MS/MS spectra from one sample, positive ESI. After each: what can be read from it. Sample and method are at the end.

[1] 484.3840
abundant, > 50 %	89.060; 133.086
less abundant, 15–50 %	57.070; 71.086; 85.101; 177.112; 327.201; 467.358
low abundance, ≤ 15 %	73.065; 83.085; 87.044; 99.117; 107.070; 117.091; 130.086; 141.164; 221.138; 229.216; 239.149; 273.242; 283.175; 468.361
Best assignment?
Tentatively CCCCCCCCCCOCCOCCOCCOCCOCCOCCOCCO or a related isomer (C24H50O8, [M+NH4]+). Class: Organooxygen compounds. (p = 0.68). Eluted at 6.5 min.
Candidates for C24H50O8 [M+NH4]+, with the chance of each: CCCCCCCCCCOCCOCCOCCOCCOCCOCCOCCO, p=0.68; other, p=0.32
Assigned peaks: 57.070 C4H9+; 71.086 C5H11+; 73.065 C4H9O+; 85.101 C6H13+; 89.060 C4H9O2+; 133.086 C6H13O3+; 177.112 C8H17O4+; 229.216 C14H29O2+; 327.201 C14H31O8+; 467.358 C24H51O8+ (NH3 lost)

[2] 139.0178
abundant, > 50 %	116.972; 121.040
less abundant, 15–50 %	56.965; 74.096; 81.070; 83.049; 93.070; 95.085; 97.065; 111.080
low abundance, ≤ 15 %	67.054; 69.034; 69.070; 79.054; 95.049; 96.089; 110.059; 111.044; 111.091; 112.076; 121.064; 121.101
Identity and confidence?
No confident match or formula. Eluted at 6.5 min.

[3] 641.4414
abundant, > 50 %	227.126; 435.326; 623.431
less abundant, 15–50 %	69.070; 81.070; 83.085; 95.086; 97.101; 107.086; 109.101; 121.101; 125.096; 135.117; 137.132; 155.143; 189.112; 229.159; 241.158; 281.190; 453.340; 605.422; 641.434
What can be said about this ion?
Ion formula probably C39H61O7+. Another ion of the same compound would help confirm this. (p = 0.78). Eluted at 6.6 min.
Assigned peaks: 69.070 C5H9+; 81.070 C6H9+; 83.085 C6H11+; 95.086 C7H11+; 97.101 C7H13+; 107.086 C8H11+; 109.101 C8H13+; 121.101 C9H13+; 125.096 C8H13O+; 135.117 C10H15+; 137.132 C10H17+; 155.143 C10H19O+; 189.112 C9H17O4+; 229.159 C16H21O+; 241.158 C17H21O+; 281.190 C20H25O+; 435.326 C30H43O2+; 623.431 C39H59O6+ (H2O lost); 641.434 precursor

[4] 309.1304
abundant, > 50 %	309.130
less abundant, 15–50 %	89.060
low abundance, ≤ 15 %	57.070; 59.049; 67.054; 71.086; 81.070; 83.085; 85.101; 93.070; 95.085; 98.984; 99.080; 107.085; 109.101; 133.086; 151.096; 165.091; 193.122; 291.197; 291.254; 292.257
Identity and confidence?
Likely formula C14H22O6 ([M+Na]+, ion C14H22NaO6+). A better scan would help confirm this. (p = 0.71). Eluted at 6.5 min.
Assigned peaks: 57.070 C4H9+; 59.049 C3H7O+; 67.054 C5H7+; 71.086 C5H11+; 81.070 C6H9+; 83.085 C6H11+; 85.101 C6H13+; 89.060 C4H9O2+; 93.070 C7H9+; 95.085 C7H11+; 99.080 C6H11O+; 107.085 C8H11+; 109.101 C8H13+; 133.086 C6H13O3+; 151.096 C6H15O4+; 165.091 C10H13O2+; 193.122 C12H17O2+; 309.130 precursor

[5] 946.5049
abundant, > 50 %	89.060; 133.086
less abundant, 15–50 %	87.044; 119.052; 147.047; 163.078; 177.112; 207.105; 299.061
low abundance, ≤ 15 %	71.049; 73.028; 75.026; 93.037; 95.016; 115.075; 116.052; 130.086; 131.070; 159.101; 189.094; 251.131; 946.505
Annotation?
Small ions: 159.101 C8H15O3+, 133.086 C6H13O3+, 130.086 C6H12NO2+, 115.075 C6H11O2+, 89.060 C4H9O2+, 87.044 C4H7O2+, 73.028 C3H5O2+, 71.049 C4H7O+. Eluted at 6.6 min.

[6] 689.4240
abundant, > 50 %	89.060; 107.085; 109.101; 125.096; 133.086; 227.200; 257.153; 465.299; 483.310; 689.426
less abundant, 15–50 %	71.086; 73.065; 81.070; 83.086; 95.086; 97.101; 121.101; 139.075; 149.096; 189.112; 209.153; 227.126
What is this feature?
Ion formula probably C39H61O10+. (p = 0.52). Eluted at 6.6 min.
Assigned peaks: 71.086 C5H11+; 73.065 C4H9O+; 81.070 C6H9+; 83.086 C6H11+; 95.086 C7H11+; 97.101 C7H13+; 107.085 C8H11+; 109.101 C8H13+; 121.101 C9H13+; 125.096 C8H13O+; 139.075 C8H11O2+; 149.096 C10H13O+; 189.112 C9H17O4+; 209.153 C13H21O2+; 227.200 C14H27O2+; 257.153 C17H21O2+; 465.299 C30H41O4+; 483.310 C30H43O5+; 689.426 precursor

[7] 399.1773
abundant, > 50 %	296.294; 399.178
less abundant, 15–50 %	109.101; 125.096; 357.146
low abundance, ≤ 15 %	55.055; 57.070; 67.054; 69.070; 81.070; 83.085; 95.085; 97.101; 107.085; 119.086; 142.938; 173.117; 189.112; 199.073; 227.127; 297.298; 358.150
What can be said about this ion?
Small ions: 173.117 C9H17O3+, 125.096 C8H13O+, 109.101 C8H13+, 97.101 C7H13+, 95.085 C7H11+, 83.085 C6H11+, 81.070 C6H9+, 67.054 C5H7+, 57.070 C4H9+, 55.055 C4H7+. Eluted at 6.6 min.

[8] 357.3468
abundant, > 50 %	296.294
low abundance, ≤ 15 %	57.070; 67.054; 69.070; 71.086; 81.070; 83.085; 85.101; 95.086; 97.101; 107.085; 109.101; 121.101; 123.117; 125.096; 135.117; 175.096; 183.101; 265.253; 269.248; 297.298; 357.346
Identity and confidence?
Likely formula C21H44N2O2 ([M+H]+, ion C21H45N2O2+). (p = 0.88). Eluted at 6.6 min.
Candidates for C21H44N2O2 [M+H]+, with the chance of each: 3-(hexadecanoylamino)-N,N-dimethylpropan-1-amine oxide, CCCCCCCCCCCCCCCC(=O)NCCC[N+](C)(C)[O-], p=0.43; N-[3-(2-hydroxyethylamino)propyl]hexadecanamide, CCCCCCCCCCCCCCCC(=O)NCCCNCCO, p=0.03; other, p=0.54
Assigned peaks: 81.070 C6H9+; 83.085 C6H11+; 95.086 C7H11+; 296.294 C19H38NO+ (C2H7NO lost); 357.346 precursor

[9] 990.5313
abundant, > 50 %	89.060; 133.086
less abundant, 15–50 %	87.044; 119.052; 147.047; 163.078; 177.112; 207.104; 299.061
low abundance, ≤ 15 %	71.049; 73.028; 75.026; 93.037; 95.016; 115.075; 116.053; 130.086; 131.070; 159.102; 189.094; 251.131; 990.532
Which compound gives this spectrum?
Small ions: 159.102 C8H15O3+, 133.086 C6H13O3+, 131.070 C6H11O3+, 130.086 C6H12NO2+, 115.075 C6H11O2+, 89.060 C4H9O2+, 87.044 C4H7O2+, 73.028 C3H5O2+, 71.049 C4H7O+. Eluted at 6.6 min.

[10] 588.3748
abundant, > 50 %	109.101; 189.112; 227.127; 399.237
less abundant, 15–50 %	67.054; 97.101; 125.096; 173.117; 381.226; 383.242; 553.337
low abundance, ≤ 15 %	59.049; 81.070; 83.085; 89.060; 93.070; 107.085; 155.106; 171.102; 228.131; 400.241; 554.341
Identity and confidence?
Ion formula probably C30H54NO10+. Eluted at 6.5 min.
Assigned peaks: 59.049 C3H7O+; 67.054 C5H7+; 81.070 C6H9+; 83.085 C6H11+; 89.060 C4H9O2+; 93.070 C7H9+; 97.101 C7H13+; 107.085 C8H11+; 109.101 C8H13+; 125.096 C8H13O+; 155.106 C9H15O2+; 171.102 C9H15O3+; 173.117 C9H17O3+; 189.112 C9H17O4+; 227.127 C12H19O4+; 381.226 C21H33O6+; 383.242 C21H35O6+; 399.237 C21H35O7+; 553.337 C30H49O9+ (H2O + NH3 lost)

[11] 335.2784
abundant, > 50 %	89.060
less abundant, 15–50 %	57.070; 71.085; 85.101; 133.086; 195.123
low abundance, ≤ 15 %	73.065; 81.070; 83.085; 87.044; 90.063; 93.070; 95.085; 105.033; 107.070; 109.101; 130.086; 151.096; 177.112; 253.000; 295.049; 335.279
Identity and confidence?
Tentatively 2-[2-[2-(2-decoxyethoxy)ethoxy]ethoxy]ethanol, CCCCCCCCCCOCCOCCOCCOCCO or a related isomer (C18H38O5, [M+H]+). Class: Organooxygen compounds. (p = 0.69). Eluted at 6.5 min.
Candidates for C18H38O5 [M+H]+, with the chance of each: 2-[2-[2-(2-decoxyethoxy)ethoxy]ethoxy]ethanol, CCCCCCCCCCOCCOCCOCCOCCO, p=0.69; other, p=0.31
Assigned peaks: 57.070 C4H9+; 71.085 C5H11+; 85.101 C6H13+; 107.070 C4H11O3+; 151.096 C6H15O4+; 195.123 C8H19O5+; 335.279 precursor

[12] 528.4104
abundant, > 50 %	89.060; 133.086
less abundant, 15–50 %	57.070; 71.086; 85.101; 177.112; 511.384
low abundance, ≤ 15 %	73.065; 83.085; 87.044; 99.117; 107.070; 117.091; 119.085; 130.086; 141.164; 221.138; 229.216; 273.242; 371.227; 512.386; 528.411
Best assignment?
Likely CCCCCCCCCCOCCOCCOCCOCCOCCOCCOCCOCCO or a close isomer (C26H54O9, [M+NH4]+). Class: Organooxygen compounds. (p = 0.71). Eluted at 6.5 min.
Candidates for C26H54O9 [M+NH4]+, with the chance of each: CCCCCCCCCCOCCOCCOCCOCCOCCOCCOCCOCCO, p=0.71; other, p=0.29
Assigned peaks: 57.070 C4H9+; 71.086 C5H11+; 73.065 C4H9O+; 85.101 C6H13+; 87.044 C4H7O2+; 89.060 C4H9O2+; 117.091 C6H13O2+; 119.085 C9H11+; 133.086 C6H13O3+; 177.112 C8H17O4+; 229.216 C14H29O2+; 273.242 C16H33O3+; 371.227 C16H35O9+; 511.384 C26H55O9+ (NH3 lost); 528.411 precursor

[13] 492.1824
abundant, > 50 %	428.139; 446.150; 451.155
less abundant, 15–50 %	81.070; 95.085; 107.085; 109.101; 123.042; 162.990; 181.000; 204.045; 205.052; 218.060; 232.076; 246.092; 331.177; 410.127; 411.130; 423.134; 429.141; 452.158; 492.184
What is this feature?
Small ions: 109.101 C8H13+, 107.085 C8H11+, 95.085 C7H11+, 81.070 C6H9+. Eluted at 6.6 min.

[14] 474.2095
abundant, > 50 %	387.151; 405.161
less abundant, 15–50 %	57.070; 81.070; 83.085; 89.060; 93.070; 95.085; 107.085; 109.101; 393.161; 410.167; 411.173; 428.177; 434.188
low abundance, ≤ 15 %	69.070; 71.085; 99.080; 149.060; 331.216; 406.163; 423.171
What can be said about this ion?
Small ions: 109.101 C8H13+, 107.085 C8H11+, 99.080 C6H11O+, 95.085 C7H11+, 93.070 C7H9+, 89.060 C4H9O2+, 83.085 C6H11+, 81.070 C6H9+, 71.085 C5H11+, 69.070 C5H9+, 57.070 C4H9+. Eluted at 6.6 min.

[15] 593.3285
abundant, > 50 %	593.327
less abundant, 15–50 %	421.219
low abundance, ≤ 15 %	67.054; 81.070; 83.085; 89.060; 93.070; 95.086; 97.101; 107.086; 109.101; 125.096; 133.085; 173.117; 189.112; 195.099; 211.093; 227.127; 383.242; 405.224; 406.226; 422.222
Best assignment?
Ion formula probably C30H50NaO10+. Eluted at 6.5 min.
Assigned peaks: 67.054 C5H7+; 81.070 C6H9+; 83.085 C6H11+; 89.060 C4H9O2+; 93.070 C7H9+; 95.086 C7H11+; 97.101 C7H13+; 107.086 C8H11+; 109.101 C8H13+; 125.096 C8H13O+; 133.085 C6H13O3+; 173.117 C9H17O3+; 189.112 C9H17O4+; 195.099 C9H16NaO3+; 211.093 C9H16NaO4+; 227.127 C12H19O4+; 383.242 C21H35O6+; 405.224 C21H34NaO6+; 421.219 C21H34NaO7+; 593.327 precursor

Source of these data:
Source given for the study: built environment
Mass spectrometer: Q Exactive
Setting: research building
Surface location: door_handle_lab
Extract: 50% ethanol
Method: C18 positive ESI Q Exactive Plus
Material: metal surface swab
Title: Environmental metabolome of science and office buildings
